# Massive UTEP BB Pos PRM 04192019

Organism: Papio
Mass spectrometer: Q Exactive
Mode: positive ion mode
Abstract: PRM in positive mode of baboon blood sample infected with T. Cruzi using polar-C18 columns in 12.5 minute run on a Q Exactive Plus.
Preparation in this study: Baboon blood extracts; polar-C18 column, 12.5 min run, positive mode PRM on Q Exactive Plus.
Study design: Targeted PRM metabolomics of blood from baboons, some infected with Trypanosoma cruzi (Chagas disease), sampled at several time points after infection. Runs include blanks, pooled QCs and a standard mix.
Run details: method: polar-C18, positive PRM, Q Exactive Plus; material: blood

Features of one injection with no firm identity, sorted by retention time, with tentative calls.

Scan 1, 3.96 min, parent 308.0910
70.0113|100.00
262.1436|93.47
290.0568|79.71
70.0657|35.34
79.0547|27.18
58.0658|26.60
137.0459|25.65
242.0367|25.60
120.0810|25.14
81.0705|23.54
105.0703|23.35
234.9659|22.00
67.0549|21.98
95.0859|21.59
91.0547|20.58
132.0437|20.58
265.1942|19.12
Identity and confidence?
Small ions: 120.0810 C8H10N+, 105.0703 C8H9+, 95.0859 C7H11+, 91.0547 C7H7+, 81.0705 C6H9+, 79.0547 C6H7+, 70.0657 C4H8N+, 67.0549 C5H7+, 58.0658 C3H8N+. Possible markers: 120.0810 (phenylalanine immonium), 91.0547 (benzyl or tropylium), 70.0657 (proline immonium). No formula scored well. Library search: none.

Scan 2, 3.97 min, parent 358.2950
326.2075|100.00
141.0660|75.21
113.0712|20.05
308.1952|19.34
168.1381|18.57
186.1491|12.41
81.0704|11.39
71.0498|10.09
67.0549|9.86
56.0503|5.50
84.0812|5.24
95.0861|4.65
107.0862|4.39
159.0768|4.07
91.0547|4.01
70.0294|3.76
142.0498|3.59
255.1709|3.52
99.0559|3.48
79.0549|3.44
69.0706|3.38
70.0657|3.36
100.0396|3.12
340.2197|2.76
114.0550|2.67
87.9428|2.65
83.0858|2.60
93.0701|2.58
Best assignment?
Tentative composition C20H40NO4+. This scan alone may not settle the call.

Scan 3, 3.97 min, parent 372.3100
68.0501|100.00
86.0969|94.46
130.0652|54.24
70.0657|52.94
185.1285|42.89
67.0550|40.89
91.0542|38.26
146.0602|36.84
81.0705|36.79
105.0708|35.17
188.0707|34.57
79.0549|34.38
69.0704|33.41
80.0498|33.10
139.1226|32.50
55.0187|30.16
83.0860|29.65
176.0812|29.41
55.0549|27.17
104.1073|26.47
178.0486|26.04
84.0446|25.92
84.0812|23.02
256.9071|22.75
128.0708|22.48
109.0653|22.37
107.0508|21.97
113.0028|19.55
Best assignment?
Tentative composition C21H42NO4+. This scan alone may not settle the call.
Peak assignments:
- 55.0187: C3H3O+
- 55.0549: C4H7+
- 67.0550: C5H7+
- 68.0501: C4H6N+
- 69.0704: C5H9+
- 70.0657: C4H8N+
- 79.0549: C6H7+
- 80.0498: C5H6N+
- 81.0705: C6H9+
- 83.0860: C6H11+
- 84.0446: C4H6NO+
- 84.0812: C5H10N+
- 86.0969: C5H12N+
- 91.0542: C7H7+
- 104.1073: C5H14NO+
- 105.0708: C8H9+
- 107.0508: C7H7O+
- 109.0653: C7H9O+
- 128.0708: C6H10NO2+
- 130.0652: C9H8N+

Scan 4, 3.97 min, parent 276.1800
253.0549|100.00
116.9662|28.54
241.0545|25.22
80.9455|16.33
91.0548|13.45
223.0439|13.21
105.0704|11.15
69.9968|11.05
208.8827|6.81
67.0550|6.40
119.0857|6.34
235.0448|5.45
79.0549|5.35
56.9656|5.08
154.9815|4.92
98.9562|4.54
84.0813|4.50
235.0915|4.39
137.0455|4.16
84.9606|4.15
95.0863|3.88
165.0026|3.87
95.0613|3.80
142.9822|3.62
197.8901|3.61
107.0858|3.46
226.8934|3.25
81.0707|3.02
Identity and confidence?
Small ions: 119.0857 C9H11+, 105.0704 C8H9+, 91.0548 C7H7+, 79.0549 C6H7+, 67.0550 C5H7+. No formula scored well. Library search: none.

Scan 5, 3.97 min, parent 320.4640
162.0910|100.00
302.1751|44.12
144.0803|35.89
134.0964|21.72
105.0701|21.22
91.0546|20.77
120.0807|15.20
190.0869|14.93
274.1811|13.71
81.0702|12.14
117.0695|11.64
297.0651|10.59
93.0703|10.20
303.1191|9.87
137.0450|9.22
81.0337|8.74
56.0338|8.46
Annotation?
Small ions: 105.0701 C8H9+, 93.0703 C7H9+, 91.0546 C7H7+, 81.0702 C6H9+. Possible markers: 91.0546 (benzyl or tropylium). No formula scored well. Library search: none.

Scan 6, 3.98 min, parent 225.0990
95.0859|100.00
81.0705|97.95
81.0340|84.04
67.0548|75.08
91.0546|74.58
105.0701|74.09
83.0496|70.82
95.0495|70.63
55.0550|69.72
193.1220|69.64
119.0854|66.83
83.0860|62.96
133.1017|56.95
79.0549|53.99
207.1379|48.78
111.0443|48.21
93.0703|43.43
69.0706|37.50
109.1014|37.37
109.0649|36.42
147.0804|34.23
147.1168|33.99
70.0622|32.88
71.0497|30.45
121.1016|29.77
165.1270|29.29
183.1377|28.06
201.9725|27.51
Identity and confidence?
Small ions: 133.1017 C10H13+, 121.1016 C9H13+, 109.1014 C8H13+, 105.0701 C8H9+, 95.0859 C7H11+, 93.0703 C7H9+, 91.0546 C7H7+, 83.0860 C6H11+, 81.0705 C6H9+, 79.0549 C6H7+, 69.0706 C5H9+, 67.0548 C5H7+, 55.0550 C4H7+. Possible markers: 91.0546 (benzyl or tropylium). Tentative formulas, best first: C9H13N4O3+ 0.23. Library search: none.

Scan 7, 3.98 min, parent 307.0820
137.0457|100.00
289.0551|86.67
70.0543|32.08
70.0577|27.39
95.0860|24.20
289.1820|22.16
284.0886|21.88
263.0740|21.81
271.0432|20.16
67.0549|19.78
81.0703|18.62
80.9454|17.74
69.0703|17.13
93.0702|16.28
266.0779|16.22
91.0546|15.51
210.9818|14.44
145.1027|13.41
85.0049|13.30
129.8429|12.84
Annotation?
Tentative composition C15H15O7+. This scan alone may not settle the call.

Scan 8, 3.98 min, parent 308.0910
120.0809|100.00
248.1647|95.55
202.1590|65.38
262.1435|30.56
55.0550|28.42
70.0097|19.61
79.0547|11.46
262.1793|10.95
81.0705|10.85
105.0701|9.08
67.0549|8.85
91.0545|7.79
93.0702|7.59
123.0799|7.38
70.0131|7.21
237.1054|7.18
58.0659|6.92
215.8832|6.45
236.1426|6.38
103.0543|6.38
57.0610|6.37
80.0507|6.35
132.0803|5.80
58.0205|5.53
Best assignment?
Small ions: 120.0809 C8H10N+, 105.0701 C8H9+, 103.0543 C8H7+, 93.0702 C7H9+, 91.0545 C7H7+, 81.0705 C6H9+, 80.0507 C5H6N+, 79.0547 C6H7+, 67.0549 C5H7+, 58.0659 C3H8N+, 55.0550 C4H7+. Possible markers: 120.0809 (phenylalanine immonium). No formula scored well. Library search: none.

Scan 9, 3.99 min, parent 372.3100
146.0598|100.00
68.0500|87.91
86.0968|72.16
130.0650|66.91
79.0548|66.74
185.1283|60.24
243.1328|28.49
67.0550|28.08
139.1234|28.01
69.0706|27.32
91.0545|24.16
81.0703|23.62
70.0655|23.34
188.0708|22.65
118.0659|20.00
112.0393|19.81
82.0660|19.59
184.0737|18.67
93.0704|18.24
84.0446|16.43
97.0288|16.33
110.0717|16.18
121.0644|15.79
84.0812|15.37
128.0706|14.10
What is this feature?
Tentative composition C21H42NO4+. This scan alone may not settle the call.
Peak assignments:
- 67.0550: C5H7+
- 68.0500: C4H6N+
- 69.0706: C5H9+
- 70.0655: C4H8N+
- 79.0548: C6H7+
- 81.0703: C6H9+
- 82.0660: C5H8N+
- 84.0446: C4H6NO+
- 84.0812: C5H10N+
- 86.0968: C5H12N+
- 91.0545: C7H7+
- 93.0704: C7H9+
- 97.0288: C5H5O2+
- 112.0393: C5H6NO2+
- 118.0659: C8H8N+
- 121.0644: C8H9O+
- 128.0706: C6H10NO2+
- 130.0650: C9H8N+

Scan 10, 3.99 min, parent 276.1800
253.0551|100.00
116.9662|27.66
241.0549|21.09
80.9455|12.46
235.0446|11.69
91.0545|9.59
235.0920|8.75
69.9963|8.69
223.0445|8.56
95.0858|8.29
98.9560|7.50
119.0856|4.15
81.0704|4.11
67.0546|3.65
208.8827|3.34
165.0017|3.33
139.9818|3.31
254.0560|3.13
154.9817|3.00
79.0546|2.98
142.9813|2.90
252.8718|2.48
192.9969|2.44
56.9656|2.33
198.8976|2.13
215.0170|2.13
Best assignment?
Small ions: 95.0858 C7H11+, 91.0545 C7H7+. No formula scored well. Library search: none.

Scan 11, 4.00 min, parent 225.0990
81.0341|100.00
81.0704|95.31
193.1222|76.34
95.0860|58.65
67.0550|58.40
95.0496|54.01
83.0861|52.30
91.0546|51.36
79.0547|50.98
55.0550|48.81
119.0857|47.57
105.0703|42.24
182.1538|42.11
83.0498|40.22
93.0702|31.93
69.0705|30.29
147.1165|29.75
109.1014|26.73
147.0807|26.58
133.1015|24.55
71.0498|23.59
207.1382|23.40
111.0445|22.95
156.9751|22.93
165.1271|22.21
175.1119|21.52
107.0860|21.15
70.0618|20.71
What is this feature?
Small ions: 133.1015 C10H13+, 119.0857 C9H11+, 109.1014 C8H13+, 107.0860 C8H11+, 105.0703 C8H9+, 95.0860 C7H11+, 93.0702 C7H9+, 91.0546 C7H7+, 83.0861 C6H11+, 81.0704 C6H9+, 79.0547 C6H7+, 69.0705 C5H9+, 67.0550 C5H7+, 55.0550 C4H7+. Possible markers: 91.0546 (benzyl or tropylium). No formula scored well. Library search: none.

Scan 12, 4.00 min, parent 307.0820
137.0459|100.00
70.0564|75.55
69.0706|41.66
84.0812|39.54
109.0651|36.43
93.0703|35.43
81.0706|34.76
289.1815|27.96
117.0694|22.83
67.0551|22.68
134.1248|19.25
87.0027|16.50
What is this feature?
Small ions: 93.0703 C7H9+, 84.0812 C5H10N+, 81.0706 C6H9+, 69.0706 C5H9+, 67.0551 C5H7+. Possible markers: 84.0812 (lysine or pipecolate immonium). No formula scored well. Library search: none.

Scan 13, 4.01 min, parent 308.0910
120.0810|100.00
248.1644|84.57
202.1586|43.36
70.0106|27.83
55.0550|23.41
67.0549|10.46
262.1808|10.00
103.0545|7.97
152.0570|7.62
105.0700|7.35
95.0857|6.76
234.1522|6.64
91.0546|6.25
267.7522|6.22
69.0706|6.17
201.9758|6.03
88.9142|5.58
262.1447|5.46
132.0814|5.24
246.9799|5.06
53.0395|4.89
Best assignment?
Small ions: 132.0814 C9H10N+, 120.0810 C8H10N+, 105.0700 C8H9+, 103.0545 C8H7+, 95.0857 C7H11+, 91.0546 C7H7+, 69.0706 C5H9+, 67.0549 C5H7+, 55.0550 C4H7+. Possible markers: 120.0810 (phenylalanine immonium). No formula scored well. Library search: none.

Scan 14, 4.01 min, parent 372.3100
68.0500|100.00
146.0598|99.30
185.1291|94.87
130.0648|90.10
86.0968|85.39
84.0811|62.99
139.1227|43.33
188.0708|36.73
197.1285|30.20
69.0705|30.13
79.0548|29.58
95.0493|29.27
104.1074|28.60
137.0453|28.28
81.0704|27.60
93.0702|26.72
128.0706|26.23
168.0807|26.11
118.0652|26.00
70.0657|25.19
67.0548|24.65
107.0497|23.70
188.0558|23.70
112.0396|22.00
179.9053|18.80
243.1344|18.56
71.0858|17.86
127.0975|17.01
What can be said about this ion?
Tentative composition C21H42NO4+. This scan alone may not settle the call.
Peak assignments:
- 67.0548: C5H7+
- 68.0500: C4H6N+
- 69.0705: C5H9+
- 70.0657: C4H8N+
- 71.0858: C5H11+
- 79.0548: C6H7+
- 81.0704: C6H9+
- 84.0811: C5H10N+
- 86.0968: C5H12N+
- 93.0702: C7H9+
- 95.0493: C6H7O+
- 104.1074: C5H14NO+
- 107.0497: C7H7O+
- 112.0396: C5H6NO2+
- 118.0652: C8H8N+
- 128.0706: C6H10NO2+
- 130.0648: C9H8N+

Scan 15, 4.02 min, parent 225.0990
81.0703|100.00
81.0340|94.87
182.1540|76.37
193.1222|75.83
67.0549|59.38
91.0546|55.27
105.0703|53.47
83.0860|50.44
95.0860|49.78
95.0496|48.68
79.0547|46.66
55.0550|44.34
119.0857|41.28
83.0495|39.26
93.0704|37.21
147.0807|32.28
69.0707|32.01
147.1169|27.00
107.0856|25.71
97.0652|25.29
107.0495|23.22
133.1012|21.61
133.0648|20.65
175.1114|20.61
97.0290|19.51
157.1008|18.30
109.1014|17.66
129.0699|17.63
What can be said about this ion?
Small ions: 119.0857 C9H11+, 109.1014 C8H13+, 107.0856 C8H11+, 105.0703 C8H9+, 95.0860 C7H11+, 93.0704 C7H9+, 91.0546 C7H7+, 83.0860 C6H11+, 81.0703 C6H9+, 79.0547 C6H7+, 69.0707 C5H9+, 67.0549 C5H7+, 55.0550 C4H7+. Possible markers: 91.0546 (benzyl or tropylium). No formula scored well. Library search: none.
